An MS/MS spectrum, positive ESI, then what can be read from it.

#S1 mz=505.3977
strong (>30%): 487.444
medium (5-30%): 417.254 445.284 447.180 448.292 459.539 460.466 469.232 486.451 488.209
Best ion formula, uncertain: C30H53N2O4+. This scan alone may not settle the call. Much of the strong signal is not assigned to this ion. Elutes at 4878 s.

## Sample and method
Source: Mus musculus
MS platform: LTQ Orbitrap Velos Pro
Time: 2 days
Material: lung
Method: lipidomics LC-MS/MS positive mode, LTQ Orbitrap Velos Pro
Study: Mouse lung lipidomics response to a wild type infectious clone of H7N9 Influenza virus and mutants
